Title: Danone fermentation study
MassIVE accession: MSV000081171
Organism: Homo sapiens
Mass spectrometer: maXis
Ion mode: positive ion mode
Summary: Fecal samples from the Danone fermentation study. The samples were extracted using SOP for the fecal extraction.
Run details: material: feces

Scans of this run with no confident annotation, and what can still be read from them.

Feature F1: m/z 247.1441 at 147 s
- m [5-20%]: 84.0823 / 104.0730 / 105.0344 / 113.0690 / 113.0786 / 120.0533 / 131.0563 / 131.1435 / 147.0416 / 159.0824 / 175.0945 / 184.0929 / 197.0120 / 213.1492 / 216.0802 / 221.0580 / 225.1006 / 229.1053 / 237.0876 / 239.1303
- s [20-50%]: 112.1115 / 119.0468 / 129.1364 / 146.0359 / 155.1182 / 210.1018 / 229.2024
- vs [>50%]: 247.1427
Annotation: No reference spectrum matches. Formula: undetermined. Fragments with one fitting formula: 112.1115 C7H14N+.

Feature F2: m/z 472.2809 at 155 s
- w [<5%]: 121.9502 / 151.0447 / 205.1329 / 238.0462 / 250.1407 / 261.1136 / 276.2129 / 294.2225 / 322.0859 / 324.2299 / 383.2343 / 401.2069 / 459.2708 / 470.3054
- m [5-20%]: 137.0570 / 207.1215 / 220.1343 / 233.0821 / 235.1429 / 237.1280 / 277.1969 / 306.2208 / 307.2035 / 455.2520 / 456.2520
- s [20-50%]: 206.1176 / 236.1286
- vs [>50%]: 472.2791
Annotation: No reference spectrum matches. Formula: undetermined. Losses from the precursor: NH3 to 455.2520.

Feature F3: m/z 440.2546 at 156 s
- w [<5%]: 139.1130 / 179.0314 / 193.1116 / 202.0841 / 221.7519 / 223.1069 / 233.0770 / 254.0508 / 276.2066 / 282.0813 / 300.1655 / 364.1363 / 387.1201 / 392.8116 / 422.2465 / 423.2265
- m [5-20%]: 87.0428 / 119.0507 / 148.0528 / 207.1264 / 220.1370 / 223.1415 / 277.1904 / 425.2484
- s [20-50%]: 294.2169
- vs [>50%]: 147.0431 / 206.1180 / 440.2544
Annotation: Ion C25H34N3O4+, likely [M+H]+ of C25H33N3O4; structure open. A better scan would help confirm this. Confidence 0.75.
Structure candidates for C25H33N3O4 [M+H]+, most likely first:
18% O=C(C=Cc1ccc(O)cc1)NCCCCNCCCNC(=O)CCc1ccc(O)cc1 (in silico)
3% O=C(C=Cc1ccc(O)cc1)NCCCNCCCCNC(=O)CCc1ccc(O)cc1 (in silico)
79% not listed
